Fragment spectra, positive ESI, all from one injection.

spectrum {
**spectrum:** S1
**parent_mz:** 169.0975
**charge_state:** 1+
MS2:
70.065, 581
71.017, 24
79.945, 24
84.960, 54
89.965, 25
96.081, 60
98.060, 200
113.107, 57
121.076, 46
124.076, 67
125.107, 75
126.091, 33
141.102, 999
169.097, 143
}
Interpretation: Tentatively Cyclo(-Ala-Pro), CC1N=C(O)C2CCCN2C1=O (C8H12N2O2, [M+H]+). Likely class: Carboxylic acids and derivatives. (p = 0.67). Elutes at 2.0 min.
Fragment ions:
- m/z 70.065 C4H8N+ (C4H5NO2 lost)
- m/z 96.081 C6H10N+ (C2H3NO2 lost)
- m/z 98.060 C5H8NO+ (C3H5NO lost)
- m/z 113.107 C6H13N2+ (C2O2 lost)
- m/z 121.076 C7H9N2+ (CH4O2 lost)
- m/z 124.076 C7H10NO+ (CH3NO lost)
- m/z 125.107 C7H13N2+ (CO2 lost)
- m/z 141.102 C7H13N2O+ (CO lost)
- m/z 169.097 precursor
Chance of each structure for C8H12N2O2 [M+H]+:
- Cyclo(-Ala-Pro), CC1N=C(O)C2CCCN2C1=O 0.67
- CC1C(=O)NC(=O)C2CCCN12 0.03
- none of these 0.30

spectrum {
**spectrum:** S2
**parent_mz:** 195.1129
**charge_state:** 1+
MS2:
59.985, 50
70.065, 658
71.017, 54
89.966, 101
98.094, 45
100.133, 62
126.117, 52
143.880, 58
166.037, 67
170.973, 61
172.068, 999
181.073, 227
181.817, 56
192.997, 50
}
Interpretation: Best ion formula, uncertain: C10H15N2O2+. This scan alone may not settle the call. Much of the strong signal is not assigned to this ion. Elutes at 2.6 min.

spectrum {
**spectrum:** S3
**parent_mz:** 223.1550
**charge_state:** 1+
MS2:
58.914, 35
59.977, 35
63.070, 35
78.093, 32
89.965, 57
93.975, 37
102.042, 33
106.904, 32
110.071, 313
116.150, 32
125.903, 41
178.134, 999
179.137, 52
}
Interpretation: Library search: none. No formula scored well. Neutral losses: CH3NO to 178.134. Elutes at 1.8 min.

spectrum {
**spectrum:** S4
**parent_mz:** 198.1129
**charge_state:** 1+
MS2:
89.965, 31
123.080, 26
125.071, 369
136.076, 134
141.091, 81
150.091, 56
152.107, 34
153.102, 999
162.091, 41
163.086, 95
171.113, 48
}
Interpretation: Best ion formula, uncertain: C10H16NO3+. The call may need more than this one scan. Much of the strong signal is not assigned to this ion. Elutes at 2.2 min.

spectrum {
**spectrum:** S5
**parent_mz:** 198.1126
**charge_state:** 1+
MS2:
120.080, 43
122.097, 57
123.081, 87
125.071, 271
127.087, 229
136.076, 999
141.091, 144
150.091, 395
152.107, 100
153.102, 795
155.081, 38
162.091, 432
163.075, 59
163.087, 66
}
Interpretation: C10H16NO3+; most likely C10H15NO3 as [M+H]+. No structure assigned. (p = 0.87). Elutes at 1.7 min.
Fragment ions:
- m/z 120.080 C8H10N+ (C2H6O3 lost)
- m/z 122.097 C8H12N+ (C2H4O3 lost)
- m/z 123.081 C8H11O+ (C2H5NO2 lost)
- m/z 136.076 C8H10NO+ (C2H6O2 lost)
- m/z 141.091 C8H13O2+ (C2H3NO lost)
- m/z 150.091 C9H12NO+ (CH4O2 lost)
- m/z 152.107 C9H14NO+ (CH2O2 lost)
- m/z 162.091 C10H12NO+ (2 H2O lost)
- m/z 163.075 C10H11O2+ (H2O + NH3 lost)

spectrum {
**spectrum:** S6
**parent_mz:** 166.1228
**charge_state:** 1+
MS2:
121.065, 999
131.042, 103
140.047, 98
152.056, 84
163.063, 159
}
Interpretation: Best ion formula, uncertain: C10H16NO+. This scan alone may not settle the call. (p = 0.88). Elutes at 1.9 min.
Fragment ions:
- m/z 121.065 C8H9O+ (C2H7N lost)

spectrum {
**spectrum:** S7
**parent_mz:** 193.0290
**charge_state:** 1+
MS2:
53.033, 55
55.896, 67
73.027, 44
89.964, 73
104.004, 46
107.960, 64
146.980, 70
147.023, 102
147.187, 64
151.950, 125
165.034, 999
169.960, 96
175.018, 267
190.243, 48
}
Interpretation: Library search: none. Formula candidates: C5H9N2O4S+, score 0.72. If right, neutral C5H8N2O4S, [M+H]+. Under C5H9N2O4S+: fragments: 175.018 C5H7N2O3S+, 165.034 C4H9N2O3S+, 147.023 C4H7N2O2S+, 89.964 CNO2S+. Neutral losses: H2O to 175.018, CO to 165.034, CH2O2 to 147.023. Elutes at 0.9 min.

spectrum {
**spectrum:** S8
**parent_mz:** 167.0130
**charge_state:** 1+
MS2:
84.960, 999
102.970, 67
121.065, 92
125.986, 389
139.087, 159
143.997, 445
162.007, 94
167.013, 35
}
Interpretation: Likely inorganic or metal-containing ion. (p = 0.80). Elutes at 2.4 min.

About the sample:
Study organism: Actinobacteria
Data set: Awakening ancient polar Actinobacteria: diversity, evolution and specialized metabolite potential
